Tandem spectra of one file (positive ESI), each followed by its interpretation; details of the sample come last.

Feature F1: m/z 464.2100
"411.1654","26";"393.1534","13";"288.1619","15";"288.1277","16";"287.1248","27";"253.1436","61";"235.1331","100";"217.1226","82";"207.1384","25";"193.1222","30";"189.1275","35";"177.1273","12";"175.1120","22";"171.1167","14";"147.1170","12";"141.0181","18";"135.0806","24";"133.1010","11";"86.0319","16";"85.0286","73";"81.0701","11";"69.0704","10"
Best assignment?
Small ions: 171.1167 C13H15+, 147.1170 C11H15+, 135.0806 C9H11O+, 133.1010 C10H13+, 85.0286 C4H5O2+, 81.0701 C6H9+, 69.0704 C5H9+. tR 2.5 min.

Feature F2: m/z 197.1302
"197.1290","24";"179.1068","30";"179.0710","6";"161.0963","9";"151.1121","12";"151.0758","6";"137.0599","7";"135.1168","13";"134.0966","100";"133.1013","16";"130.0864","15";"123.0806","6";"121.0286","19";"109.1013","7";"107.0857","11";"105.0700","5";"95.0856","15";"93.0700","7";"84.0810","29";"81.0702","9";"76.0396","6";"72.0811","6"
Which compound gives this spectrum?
Small ions: 151.1121 C10H15O+, 135.1168 C10H15+, 134.0966 C9H12N+, 133.1013 C10H13+, 130.0864 C6H12NO2+, 109.1013 C8H13+, 107.0857 C8H11+, 105.0700 C8H9+, 95.0856 C7H11+, 93.0700 C7H9+, 84.0810 C5H10N+, 81.0702 C6H9+, 76.0396 C2H6NO2+, 72.0811 C4H10N+. tR 2.5 min.

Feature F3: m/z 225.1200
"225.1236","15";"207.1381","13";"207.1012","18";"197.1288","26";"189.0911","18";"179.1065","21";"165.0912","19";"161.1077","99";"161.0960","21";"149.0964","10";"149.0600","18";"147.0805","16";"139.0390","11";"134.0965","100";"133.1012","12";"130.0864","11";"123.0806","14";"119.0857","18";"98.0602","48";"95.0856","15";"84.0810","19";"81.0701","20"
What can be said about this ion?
Small ions: 149.0964 C10H13O+, 130.0864 C6H12NO2+, 98.0602 C5H8NO+, 95.0856 C7H11+, 84.0810 C5H10N+, 81.0701 C6H9+. tR 2.6 min.

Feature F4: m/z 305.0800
"259.1080","6";"245.1653","10";"227.1285","5";"188.0708","10";"180.1020","100" = C10H14NO2+;"166.0863","19" = C9H12NO2+;"161.0962","5" = C11H13O+;"159.0919","6" = C10H11N2+;"151.0755","5" = C9H11O2+;"145.0497","11" = C6H9O4+;"138.0915","10" = C8H12NO+;"130.0652","8" = C9H8N+;"125.0963","7" = C8H13O+;"124.0758","5" = C7H10NO+;"120.0811","6" = C8H10N+;"116.0707","11" = C5H10NO2+;"103.0391","5" = C4H7O3+;"95.0856","6" = C7H11+;"89.0421","13" = C4H9S+;"86.0319","7";"85.0286","100" = C4H5O2+;"60.0813","14" = C3H10N+
What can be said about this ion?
Tentative composition C11H17N2O6S+. tR 2.6 min.

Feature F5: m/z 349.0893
"349.0901","28" = C15H18NaO8+ precursor;"199.0215","100" = C6H8NaO6+;"191.1073","10" = C12H15O2+;"181.0110","28" = C6H6NaO5+;"173.0961","11" = C12H13O+;"173.0576","37" = C9H10NaO2+;"145.1013","12" = C11H13+;"141.0182","7" = C6H5O4+;"137.1328","9";"135.0806","7" = C9H11O+;"133.1015","9" = C10H13+;"131.0490","10" = C9H7O+;"130.0501","18";"122.0271","11";"121.1013","8" = C9H13+;"107.0856","9" = C8H11+;"95.0856","12" = C7H11+;"93.0700","7" = C7H9+;"86.0965","7";"85.0287","16" = C4H5O2+;"81.0702","16" = C6H9+;"69.0703","6" = C5H9+
Identity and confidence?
Tentative composition C15H18NaO8+. Another ion of the same compound would help confirm this. tR 2.6 min.

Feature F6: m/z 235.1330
"235.1308","43" = C14H19O3+ precursor;"217.1227","65" = C14H17O2+ (H2O lost);"199.1120","20" = C14H15O+ (2 H2O lost);"189.1276","38" = C13H17O+ (CH2O2 lost);"175.1119","63" = C12H15O+ (C2H4O2 lost);"171.1170","55" = C13H15+ (CH2O2 + H2O lost);"161.0599","32" = C10H9O2+ (C4H10O lost);"157.1015","99" = C12H13+ (C2H6O3 lost);"147.1169","26" = C11H15+ (C3H4O3 lost);"143.0858","22" = C11H11+ (C3H8O3 lost);"133.1013","51" = C10H13+;"133.0650","29" = C9H9O+;"131.0856","28" = C10H11+;"131.0491","22" = C9H7O+;"129.0699","50" = C10H9+;"129.0551","23" = C6H9O3+;"119.0857","26" = C9H11+;"107.0857","21" = C8H11+;"105.0700","32" = C8H9+;"100.0758","100";"93.0700","34" = C7H9+;"91.0544","57" = C7H7+
Annotation?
Ion formula C14H19O3+; adduct and structure open. tR 2.6 min.

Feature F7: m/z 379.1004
"379.1000","11" = C16H20NaO9+ precursor;"204.0715","5";"203.1068","4" = C13H15O2+;"203.0680","100" = C10H12NaO3+;"199.0215","9" = C6H8NaO6+;"187.1324","5";"185.1173","3";"181.0109","3";"169.1224","4" = C10H17O2+;"168.1103","3";"167.1068","15" = C10H15O2+;"151.1119","4" = C10H15O+;"141.0181","2";"139.1119","3";"133.1011","3";"123.1169","10" = C9H15+;"121.1011","2";"109.1013","3";"107.0854","3";"93.0702","2";"85.0286","4";"81.0701","4"
Annotation?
Tentative composition C16H20NaO9+. Another ion of the same compound would help confirm this. tR 2.6 min.

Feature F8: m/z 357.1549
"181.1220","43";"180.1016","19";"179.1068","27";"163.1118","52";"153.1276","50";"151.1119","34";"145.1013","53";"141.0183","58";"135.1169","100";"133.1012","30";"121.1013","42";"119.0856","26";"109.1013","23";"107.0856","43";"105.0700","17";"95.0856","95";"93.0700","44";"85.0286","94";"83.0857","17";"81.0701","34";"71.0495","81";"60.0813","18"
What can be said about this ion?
Losses from the precursor: C6H8O6 to 181.1220. Small ions: 153.1276 C10H17O+, 151.1119 C10H15O+, 145.1013 C11H13+, 135.1169 C10H15+, 133.1012 C10H13+, 121.1013 C9H13+, 119.0856 C9H11+, 109.1013 C8H13+, 107.0856 C8H11+, 105.0700 C8H9+, 95.0856 C7H11+, 93.0700 C7H9+, 85.0286 C4H5O2+, 83.0857 C6H11+, 81.0701 C6H9+, 71.0495 C4H7O+, 60.0813 C3H10N+. tR 2.7 min.

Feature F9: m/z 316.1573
"256.1907","3";"170.0601","16" = C11H8NO+;"164.0377","10" = C5H10NO3S+;"153.1275","2";"136.1202","5";"135.1169","100" = C10H15+;"130.0500","12" = C5H8NO3+;"122.0271","18" = C3H8NO2S+;"109.1012","2";"107.0856","16" = C8H11+;"95.0856","2";"93.0700","15" = C7H9+;"84.0445","3"
Best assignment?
Tentative composition C15H26NO4S+. tR 2.7 min.

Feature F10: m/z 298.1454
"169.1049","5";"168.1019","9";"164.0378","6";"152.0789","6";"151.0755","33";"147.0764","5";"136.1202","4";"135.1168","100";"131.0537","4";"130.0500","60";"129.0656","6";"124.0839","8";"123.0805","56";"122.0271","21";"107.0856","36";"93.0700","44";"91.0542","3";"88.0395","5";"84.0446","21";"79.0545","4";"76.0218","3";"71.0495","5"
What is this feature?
Formula candidates: C18H20NO3+ (score 0.12, explains 71%). Small ions: 135.1168 C10H15+, 130.0500 C5H8NO3+, 107.0856 C8H11+, 93.0700 C7H9+, 88.0395 C3H6NO2+, 84.0446 C4H6NO+. tR 2.8 min.

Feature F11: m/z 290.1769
"290.1789","20" = C14H28NO3S+ precursor;"273.1520","44" = C14H25O3S+ (NH3 lost);"255.1409","16" = C14H23O2S+ (H2O + NH3 lost);"211.1330","21" = C12H19O3+ (C2H9NS lost);"195.1380","54" = C12H19O2+ (C2H9NOS lost);"191.1068","33";"177.1275","76" = C12H17O+;"174.0586","16" = C7H12NO2S+;"159.1170","55" = C12H15+;"149.1326","35" = C11H17+;"135.1169","100" = C10H15+;"133.1012","32" = C10H13+;"131.0856","16" = C10H11+;"109.1012","17" = C8H13+;"107.0856","25" = C8H11+;"95.0856","37" = C7H11+;"93.0700","41" = C7H9+;"85.0649","17" = C5H9O+;"81.0701","44" = C6H9+;"79.0545","16" = C6H7+;"71.0495","23" = C4H7O+;"67.0546","23" = C5H7+
What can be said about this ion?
Tentative composition C14H28NO3S+. A better scan would help confirm this. tR 2.8 min.

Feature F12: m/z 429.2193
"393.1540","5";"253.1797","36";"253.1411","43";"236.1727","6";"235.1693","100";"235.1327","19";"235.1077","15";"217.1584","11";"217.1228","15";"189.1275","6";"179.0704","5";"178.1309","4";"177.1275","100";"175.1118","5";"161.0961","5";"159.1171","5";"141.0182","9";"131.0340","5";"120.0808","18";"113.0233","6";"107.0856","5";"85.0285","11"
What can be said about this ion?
Small ions: 120.0808 C8H10N+, 113.0233 C5H5O3+, 85.0285 C4H5O2+. tR 2.8 min.

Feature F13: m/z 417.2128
"241.1798","25" = C14H25O3+;"224.1730","7";"223.1694","100" = C14H23O2+;"205.1588","27" = C14H21O+;"187.1481","9" = C14H19+;"177.1639","6" = C13H21+;"163.1121","6" = C11H15O+;"145.1011","5" = C11H13+;"137.0961","10" = C9H13O+;"135.1168","10" = C10H15+;"133.1012","8" = C10H13+;"125.0961","10" = C8H13O+;"121.1014","6" = C9H13+;"119.0855","6" = C9H11+;"109.1012","9" = C8H13+;"107.0856","11" = C8H11+;"99.0804","7" = C6H11O+;"95.0856","11" = C7H11+;"93.0699","5" = C7H9+;"85.0285","11" = C4H5O2+;"81.0701","10" = C6H9+;"71.0495","13" = C4H7O+
Which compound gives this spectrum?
Ion C20H33O9+, likely [M+H]+ of C20H32O9; structure open. tR 2.8 min.

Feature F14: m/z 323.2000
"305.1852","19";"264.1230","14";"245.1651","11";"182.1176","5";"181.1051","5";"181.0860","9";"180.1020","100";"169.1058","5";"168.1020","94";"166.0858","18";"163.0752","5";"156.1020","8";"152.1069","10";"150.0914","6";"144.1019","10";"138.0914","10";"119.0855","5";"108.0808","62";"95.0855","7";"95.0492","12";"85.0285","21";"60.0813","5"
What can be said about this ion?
Small ions: 119.0855 C9H11+, 108.0808 C7H10N+, 95.0855 C7H11+, 85.0285 C4H5O2+, 60.0813 C3H10N+. tR 2.8 min.

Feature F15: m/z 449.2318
"449.2316","63" = C20H37N2O7S+ precursor;"255.2106","31" = C19H27+;"237.1488","5" = C14H21O3+;"227.1279","44" = C12H19O4+;"221.1538","6" = C14H21O2+;"219.1382","6" = C14H19O2+;"204.1054","12" = C9H18NO2S+;"203.1431","4" = C14H19O+;"187.0789","4" = C9H15O2S+;"173.1325","5" = C13H17+;"161.1325","5" = C12H17+;"159.1170","6" = C12H15+;"147.1168","9" = C11H15+;"145.1012","5" = C11H13+;"144.1019","7" = C7H14NO2+;"143.1068","8" = C8H15O2+;"141.0182","7" = C6H5O4+;"130.0862","6" = C6H12NO2+;"130.0499","8" = C5H8NO3+;"125.0961","27" = C8H13O+;"85.0285","100" = C4H5O2+;"60.0813","13" = C3H10N+
Annotation?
Ion C20H37N2O7S+, likely [M+H]+ of C20H36N2O7S; structure open. tR 2.8 min.
Possible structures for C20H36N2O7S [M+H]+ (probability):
  CCCCCC(CC(=O)OC(CC(=O)[O-])C[N+](C)(C)C)SCC(NC(C)=O)C(=O)O (in silico), p=0.11
  other, p=0.89

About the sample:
Sample origin: Homo sapiens
Instrument: Q Exactive
Preparation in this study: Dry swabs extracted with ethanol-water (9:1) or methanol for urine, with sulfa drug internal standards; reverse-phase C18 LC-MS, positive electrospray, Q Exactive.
Material: urine
Extract: methanol
Method: C18 positive ESI, Q Exactive
Clinical group: healthy
Study: Amerindians UrbanizationGradient
